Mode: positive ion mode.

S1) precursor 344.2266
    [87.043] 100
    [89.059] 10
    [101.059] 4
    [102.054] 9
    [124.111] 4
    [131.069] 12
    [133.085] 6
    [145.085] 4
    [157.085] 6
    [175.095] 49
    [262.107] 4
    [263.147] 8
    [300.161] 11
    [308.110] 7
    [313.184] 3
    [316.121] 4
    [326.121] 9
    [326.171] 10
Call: Likely heptaethylene glycol, OCCOCCOCCOCCOCCOCCOCCO (C14H30O8, [M+NH4]+). Likely class: Organooxygen compounds. Estimated probability 0.77. tR 2.4 min.
Structure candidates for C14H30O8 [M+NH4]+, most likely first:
heptaethylene glycol, OCCOCCOCCOCCOCCOCCOCCO: 0.77
other: 0.23
Peak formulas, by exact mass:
m/z 87.043 C4H7O2+
m/z 89.059 C4H9O2+
m/z 101.059 C5H9O2+
m/z 131.069 C6H11O3+
m/z 133.085 C6H13O3+
m/z 157.085 C8H13O3+
m/z 175.095 C8H15O4+
m/z 263.147 C12H23O6+ loss of C2H11NO2

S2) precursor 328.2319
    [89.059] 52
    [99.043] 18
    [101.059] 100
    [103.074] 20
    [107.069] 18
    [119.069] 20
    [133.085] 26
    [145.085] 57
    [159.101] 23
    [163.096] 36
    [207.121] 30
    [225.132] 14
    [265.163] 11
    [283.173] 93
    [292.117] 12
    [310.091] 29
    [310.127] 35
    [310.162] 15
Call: Ion C14H34NO7+, likely [M+NH4]+ of C14H30O7; structure open. Estimated probability 0.77. tR 2.5 min.
Peak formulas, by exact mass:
m/z 89.059 C4H9O2+
m/z 99.043 C5H7O2+
m/z 101.059 C5H9O2+
m/z 103.074 C5H11O2+
m/z 107.069 C4H11O3+
m/z 119.069 C5H11O3+
m/z 133.085 C6H13O3+
m/z 145.085 C7H13O3+
m/z 159.101 C8H15O3+
m/z 163.096 C7H15O4+
m/z 225.132 C9H21O6+
m/z 265.163 C12H25O6+ loss of C2H9NO
m/z 283.173 C12H27O7+ loss of C2H7N

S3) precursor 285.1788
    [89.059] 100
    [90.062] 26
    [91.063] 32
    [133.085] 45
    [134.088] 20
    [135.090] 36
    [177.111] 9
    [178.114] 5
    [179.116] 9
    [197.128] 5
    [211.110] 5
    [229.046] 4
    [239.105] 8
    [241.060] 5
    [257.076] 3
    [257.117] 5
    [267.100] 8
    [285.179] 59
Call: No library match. Formula: undetermined. Low-mass fragments fit 133.085 C6H13O3+, 89.059 C4H9O2+. tR 2.6 min.

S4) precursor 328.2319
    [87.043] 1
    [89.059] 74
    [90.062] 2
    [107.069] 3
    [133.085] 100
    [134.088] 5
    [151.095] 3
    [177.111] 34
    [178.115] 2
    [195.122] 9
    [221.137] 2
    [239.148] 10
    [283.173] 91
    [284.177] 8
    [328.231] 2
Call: [M+NH4]+ of C14H30O7; best candidate, uncertain: CCOCCOCCOCCOCCOCCOCCO. Likely class: Organooxygen compounds. Estimated probability 0.63. tR 2.6 min.
Structure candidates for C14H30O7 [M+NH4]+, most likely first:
CCOCCOCCOCCOCCOCCOCCO: 0.63
other: 0.37
Peak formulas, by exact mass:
m/z 89.059 C4H9O2+
m/z 133.085 C6H13O3+
m/z 177.111 C8H17O4+
m/z 195.122 C8H19O5+
m/z 239.148 C10H23O6+ loss of C4H11NO
m/z 283.173 C12H27O7+ loss of C2H7N
m/z 328.231 precursor

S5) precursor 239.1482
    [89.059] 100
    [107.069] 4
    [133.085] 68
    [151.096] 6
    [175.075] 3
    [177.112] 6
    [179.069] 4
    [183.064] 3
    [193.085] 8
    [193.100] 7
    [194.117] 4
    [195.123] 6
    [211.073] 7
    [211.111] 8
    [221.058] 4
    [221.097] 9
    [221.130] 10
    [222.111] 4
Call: [M+H]+ of C10H22O6; a weak lead is pentaethylene glycol, OCCOCCOCCOCCOCCO or something close to it. Estimated probability 0.65. tR 2.7 min.
Structure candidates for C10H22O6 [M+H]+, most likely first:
pentaethylene glycol, OCCOCCOCCOCCOCCO: 0.43
other: 0.57
Peak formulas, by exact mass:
m/z 89.059 C4H9O2+
m/z 107.069 C4H11O3+
m/z 133.085 C6H13O3+
m/z 151.096 C6H15O4+ loss of C4H8O2
m/z 177.112 C8H17O4+ loss of C2H6O2

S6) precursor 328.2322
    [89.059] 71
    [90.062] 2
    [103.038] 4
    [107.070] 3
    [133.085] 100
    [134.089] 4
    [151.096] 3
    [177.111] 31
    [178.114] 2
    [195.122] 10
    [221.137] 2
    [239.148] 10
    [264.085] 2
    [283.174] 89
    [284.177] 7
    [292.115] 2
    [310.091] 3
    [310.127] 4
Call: [M+NH4]+ of C14H30O7; best candidate, uncertain: CCOCCOCCOCCOCCOCCOCCO. Estimated probability 0.62. tR 2.7 min.
Structure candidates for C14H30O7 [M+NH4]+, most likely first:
CCOCCOCCOCCOCCOCCOCCO: 0.62
other: 0.38
Peak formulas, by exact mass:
m/z 89.059 C4H9O2+
m/z 103.038 C4H7O3+
m/z 133.085 C6H13O3+
m/z 177.111 C8H17O4+
m/z 195.122 C8H19O5+
m/z 239.148 C10H23O6+ loss of C4H11NO
m/z 283.174 C12H27O7+ loss of C2H7N

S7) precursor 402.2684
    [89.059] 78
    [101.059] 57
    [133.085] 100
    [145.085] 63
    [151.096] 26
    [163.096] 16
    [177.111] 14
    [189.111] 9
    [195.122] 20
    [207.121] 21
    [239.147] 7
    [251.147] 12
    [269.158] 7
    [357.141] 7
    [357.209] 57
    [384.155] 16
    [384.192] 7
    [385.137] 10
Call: Ion C17H40NO9+, likely [M+NH4]+ of C17H36O9; structure open. Estimated probability 0.90. tR 2.7 min.
Peak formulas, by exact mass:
m/z 89.059 C4H9O2+
m/z 101.059 C5H9O2+
m/z 133.085 C6H13O3+
m/z 145.085 C7H13O3+
m/z 151.096 C6H15O4+
m/z 163.096 C7H15O4+
m/z 177.111 C8H17O4+
m/z 189.111 C9H17O4+
m/z 195.122 C8H19O5+
m/z 207.121 C9H19O5+
m/z 239.147 C10H23O6+
m/z 269.158 C11H25O7+
m/z 357.209 C15H33O9+ loss of C2H7N

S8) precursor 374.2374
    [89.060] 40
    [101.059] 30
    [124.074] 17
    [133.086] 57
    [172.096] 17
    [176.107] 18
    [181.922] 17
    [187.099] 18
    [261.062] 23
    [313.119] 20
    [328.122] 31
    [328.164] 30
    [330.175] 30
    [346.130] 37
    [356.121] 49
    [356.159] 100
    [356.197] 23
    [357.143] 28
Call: Composition C15H36NO9+; not identified further. This scan alone may not settle the call. tR 2.7 min.

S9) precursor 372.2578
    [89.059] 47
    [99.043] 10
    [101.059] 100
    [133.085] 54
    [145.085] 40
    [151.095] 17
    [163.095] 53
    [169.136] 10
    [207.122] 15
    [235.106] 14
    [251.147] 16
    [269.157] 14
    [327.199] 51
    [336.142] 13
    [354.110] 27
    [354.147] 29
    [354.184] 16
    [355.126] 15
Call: Ion C16H38NO8+, likely [M+NH4]+ of C16H34O8; structure open. Estimated probability 0.82. tR 2.8 min.
Peak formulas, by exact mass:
m/z 89.059 C4H9O2+
m/z 99.043 C5H7O2+
m/z 101.059 C5H9O2+
m/z 133.085 C6H13O3+
m/z 145.085 C7H13O3+
m/z 151.095 C6H15O4+
m/z 163.095 C7H15O4+
m/z 269.157 C11H25O7+
m/z 327.199 C14H31O8+ loss of C2H7N

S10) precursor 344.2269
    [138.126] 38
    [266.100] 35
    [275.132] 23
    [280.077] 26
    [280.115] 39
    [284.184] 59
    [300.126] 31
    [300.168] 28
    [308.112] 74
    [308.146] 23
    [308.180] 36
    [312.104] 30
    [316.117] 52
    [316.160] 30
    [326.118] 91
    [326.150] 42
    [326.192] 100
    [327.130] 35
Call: Tentative composition C14H34NO8+. This scan alone may not settle the call. tR 2.8 min.

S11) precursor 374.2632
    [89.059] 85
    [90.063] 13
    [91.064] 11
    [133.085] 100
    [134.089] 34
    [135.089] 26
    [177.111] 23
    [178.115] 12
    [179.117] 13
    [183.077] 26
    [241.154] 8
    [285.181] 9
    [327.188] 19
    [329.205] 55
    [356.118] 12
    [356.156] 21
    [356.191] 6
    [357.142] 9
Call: Tentative composition C18H36N3O5+. Another ion of the same compound would help confirm this. Estimated probability 0.62. tR 3.0 min.
Peak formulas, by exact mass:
m/z 179.117 C10H15N2O+
m/z 241.154 C12H21N2O3+
m/z 329.205 C16H29N2O5+ loss of C2H7N

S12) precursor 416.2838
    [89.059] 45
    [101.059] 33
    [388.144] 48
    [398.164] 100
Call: Tentative composition C18H42NO9+. This scan alone may not settle the call. tR 3.1 min.

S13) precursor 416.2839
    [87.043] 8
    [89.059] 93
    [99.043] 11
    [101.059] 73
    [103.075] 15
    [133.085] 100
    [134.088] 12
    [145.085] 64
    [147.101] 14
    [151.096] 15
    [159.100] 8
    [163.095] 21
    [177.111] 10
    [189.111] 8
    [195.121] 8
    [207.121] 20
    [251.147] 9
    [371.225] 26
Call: Ion C18H42NO9+, likely [M+NH4]+ of C18H38O9; structure open. Estimated probability 0.81. tR 3.1 min.
Peak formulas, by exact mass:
m/z 87.043 C4H7O2+
m/z 89.059 C4H9O2+
m/z 99.043 C5H7O2+
m/z 101.059 C5H9O2+
m/z 103.075 C5H11O2+
m/z 133.085 C6H13O3+
m/z 145.085 C7H13O3+
m/z 147.101 C7H15O3+
m/z 151.096 C6H15O4+
m/z 159.100 C8H15O3+
m/z 163.095 C7H15O4+
m/z 177.111 C8H17O4+
m/z 189.111 C9H17O4+
m/z 195.121 C8H19O5+
m/z 207.121 C9H19O5+
m/z 371.225 C16H35O9+ loss of C2H7N

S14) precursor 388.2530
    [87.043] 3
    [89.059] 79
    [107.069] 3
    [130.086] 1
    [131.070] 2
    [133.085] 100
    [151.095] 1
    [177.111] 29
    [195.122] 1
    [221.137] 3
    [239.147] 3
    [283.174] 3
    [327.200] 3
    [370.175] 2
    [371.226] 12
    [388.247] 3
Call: Likely Octaethylene glycol, OCCOCCOCCOCCOCCOCCOCCOCCO (C16H34O9, [M+NH4]+). Estimated probability 0.90. tR 3.2 min.
Structure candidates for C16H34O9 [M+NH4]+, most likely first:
Octaethylene glycol, OCCOCCOCCOCCOCCOCCOCCOCCO: 0.90
other: 0.10
Peak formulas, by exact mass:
m/z 89.059 C4H9O2+
m/z 133.085 C6H13O3+
m/z 177.111 C8H17O4+
m/z 371.226 C16H35O9+ loss of NH3
m/z 388.247 precursor

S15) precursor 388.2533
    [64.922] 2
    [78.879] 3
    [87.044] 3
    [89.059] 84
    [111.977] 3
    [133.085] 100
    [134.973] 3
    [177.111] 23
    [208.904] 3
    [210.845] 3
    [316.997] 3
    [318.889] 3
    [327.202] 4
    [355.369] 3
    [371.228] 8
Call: Likely Octaethylene glycol, OCCOCCOCCOCCOCCOCCOCCOCCO (C16H34O9, [M+NH4]+). Estimated probability 0.90. tR 3.2 min.
Structure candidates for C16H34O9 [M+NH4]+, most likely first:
Octaethylene glycol, OCCOCCOCCOCCOCCOCCOCCOCCO: 0.90
other: 0.10
Peak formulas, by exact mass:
m/z 89.059 C4H9O2+
m/z 133.085 C6H13O3+
m/z 177.111 C8H17O4+

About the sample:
Source given for the study: environmental samples
Mass spectrometer: LTQ Orbitrap Elite
Material: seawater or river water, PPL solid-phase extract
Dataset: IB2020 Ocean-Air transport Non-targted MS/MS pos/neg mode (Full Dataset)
